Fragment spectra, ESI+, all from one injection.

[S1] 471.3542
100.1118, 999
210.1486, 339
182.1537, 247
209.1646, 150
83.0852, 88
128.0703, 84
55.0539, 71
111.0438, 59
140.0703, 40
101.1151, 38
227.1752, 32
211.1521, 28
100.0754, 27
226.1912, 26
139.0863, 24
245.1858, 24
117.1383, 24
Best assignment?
[M+H]+ of C24H46N4O5; best candidate, uncertain: NCCCCCCNC(=O)CCCCC(=O)NCCCCCCNC(=O)CCCCC(=O)O. (p = 0.63). CE 50.
Assigned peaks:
  55.0539: C4H7+
  83.0852: C6H11+
  100.1118: C6H14N+
  111.0438: C6H7O2+
  128.0703: C6H10NO2+
  182.1537: C11H20NO+
  209.1646: C12H21N2O+
  210.1486: C12H20NO2+
Candidates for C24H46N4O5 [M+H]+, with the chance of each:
  63% NCCCCCCNC(=O)CCCCC(=O)NCCCCCCNC(=O)CCCCC(=O)O
  37% none of these

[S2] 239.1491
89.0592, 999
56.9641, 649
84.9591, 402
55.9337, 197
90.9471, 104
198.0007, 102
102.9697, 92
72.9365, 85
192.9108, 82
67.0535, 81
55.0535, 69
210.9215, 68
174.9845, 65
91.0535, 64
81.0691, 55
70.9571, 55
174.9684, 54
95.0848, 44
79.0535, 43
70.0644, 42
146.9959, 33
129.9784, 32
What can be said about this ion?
Tentatively pentaethylene glycol, OCCOCCOCCOCCOCCO or a related isomer (C10H22O6, [M+H]+). Some main peaks are unassigned, so the spectrum may be mixed. CE 50.

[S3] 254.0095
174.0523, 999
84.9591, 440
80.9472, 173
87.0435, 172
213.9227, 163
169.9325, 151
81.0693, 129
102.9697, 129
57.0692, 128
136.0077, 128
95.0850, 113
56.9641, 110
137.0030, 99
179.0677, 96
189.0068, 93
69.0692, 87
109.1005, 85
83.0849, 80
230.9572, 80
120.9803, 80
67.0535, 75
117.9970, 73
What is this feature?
[M+Na]+ of C8H9NO5S, probably Paracetamol sulfate, CC(=O)Nc1ccc(OS(=O)(=O)O)cc1. This scan alone may not settle the call. (p = 0.74). CE 30.
Assigned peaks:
  67.0535: C5H7+ (C3H2NNaO5S lost)
  69.0692: C5H9+ (C3NNaO5S lost)
  81.0693: C6H9+ (C2NNaO5S lost)
  87.0435: C4H7O2+ (C4H2NNaO3S lost)
  137.0030: C5H6NaOS+ (C3H3NO4 lost)
  174.0523: C8H9NNaO2+ (SO3 lost)
Candidates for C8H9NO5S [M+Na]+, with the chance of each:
  74% Paracetamol sulfate, CC(=O)Nc1ccc(OS(=O)(=O)O)cc1
  4% Captan SO3, O=C1N=C(OS(=O)(=O)O)C2CC=CCC12
  22% none of these

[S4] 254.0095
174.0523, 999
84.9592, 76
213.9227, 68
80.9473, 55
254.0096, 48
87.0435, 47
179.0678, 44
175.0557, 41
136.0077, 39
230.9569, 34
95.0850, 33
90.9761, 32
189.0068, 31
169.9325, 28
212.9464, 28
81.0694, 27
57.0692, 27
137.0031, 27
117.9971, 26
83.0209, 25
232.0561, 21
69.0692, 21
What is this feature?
[M+Na]+ of C8H9NO5S, probably Paracetamol sulfate, CC(=O)Nc1ccc(OS(=O)(=O)O)cc1. Likely class: Organic sulfuric acids and derivatives. Another ion of the same compound would help confirm this. (p = 0.85). CE 25.
Assigned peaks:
  87.0435: C4H7O2+ (C4H2NNaO3S lost)
  174.0523: C8H9NNaO2+ (SO3 lost)
  254.0096: C8H9NNaO5S+ precursor

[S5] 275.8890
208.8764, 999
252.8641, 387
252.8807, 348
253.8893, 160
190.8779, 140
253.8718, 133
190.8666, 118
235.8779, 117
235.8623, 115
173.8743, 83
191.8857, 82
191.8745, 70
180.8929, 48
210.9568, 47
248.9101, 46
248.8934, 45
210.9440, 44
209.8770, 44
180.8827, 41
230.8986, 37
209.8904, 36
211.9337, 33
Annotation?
Reads as inorganic or metal-containing ion. (p = 0.80). CE 25.

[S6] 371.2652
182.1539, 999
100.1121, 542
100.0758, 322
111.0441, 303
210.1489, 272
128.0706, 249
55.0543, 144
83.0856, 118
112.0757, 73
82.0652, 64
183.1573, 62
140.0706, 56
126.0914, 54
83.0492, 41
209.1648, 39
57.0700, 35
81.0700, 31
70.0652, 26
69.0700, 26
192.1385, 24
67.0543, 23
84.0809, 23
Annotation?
Likely formula C18H34N4O4 ([M+H]+, ion C18H35N4O4+). (p = 0.84). CE 50.
Assigned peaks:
  55.0543: C4H7+
  82.0652: C5H8N+
  83.0492: C5H7O+
  83.0856: C6H11+
  100.0758: C5H10NO+
  100.1121: C6H14N+
  111.0441: C6H7O2+
  112.0757: C6H10NO+
  126.0914: C7H12NO+
  128.0706: C6H10NO2+
  140.0706: C7H10NO2+
  182.1539: C11H20NO+ (C7H15N3O3 lost)
  210.1489: C12H20NO2+ (C6H15N3O2 lost)
Candidates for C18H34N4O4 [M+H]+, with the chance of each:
  50% N'-[6-[(6-amino-6-oxohexanoyl)amino]hexyl]hexanediamide, NC(=O)CCCCC(=O)NCCCCCCNC(=O)CCCCC(N)=O
  50% none of these

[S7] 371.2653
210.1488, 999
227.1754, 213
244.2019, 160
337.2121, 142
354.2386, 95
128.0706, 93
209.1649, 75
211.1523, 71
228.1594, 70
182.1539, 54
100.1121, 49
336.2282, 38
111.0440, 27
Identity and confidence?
[M+H]+ of C18H34N4O4, probably N'-[6-[(6-amino-6-oxohexanoyl)amino]hexyl]hexanediamide, NC(=O)CCCCC(=O)NCCCCCCNC(=O)CCCCC(N)=O. (p = 0.75). CE 30.
Assigned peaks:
  100.1121: C6H14N+
  128.0706: C6H10NO2+ (*C(=O)CCCCC(N)=O)
  182.1539: C11H20NO+ (C7H15N3O3 lost)
  209.1649: C12H21N2O+ (C6H14N2O3 lost)
  210.1488: C12H20NO2+ (C6H15N3O2 lost)
  227.1754: C12H23N2O2+ (*CCCCCCNC(=O)CCCCC(N)=O)
  228.1594: C12H22NO3+ (C6H13N3O lost)
  244.2019: C12H26N3O2+ (*NCCCCCCNC(=O)CCCCC(N)=O)
  354.2386: C18H32N3O4+ (NH3 lost)
Candidates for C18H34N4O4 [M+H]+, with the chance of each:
  75% N'-[6-[(6-amino-6-oxohexanoyl)amino]hexyl]hexanediamide, NC(=O)CCCCC(=O)NCCCCCCNC(=O)CCCCC(N)=O
  25% none of these

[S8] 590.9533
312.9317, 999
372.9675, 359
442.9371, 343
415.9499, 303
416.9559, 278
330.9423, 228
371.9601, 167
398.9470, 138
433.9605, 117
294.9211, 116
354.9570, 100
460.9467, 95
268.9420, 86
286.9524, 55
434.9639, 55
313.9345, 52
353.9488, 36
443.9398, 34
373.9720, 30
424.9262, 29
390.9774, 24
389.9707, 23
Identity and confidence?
Reads as inorganic or metal-containing ion. (p = 0.65). CE 30.

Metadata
Species named by the depositors: Homo sapiens
Study: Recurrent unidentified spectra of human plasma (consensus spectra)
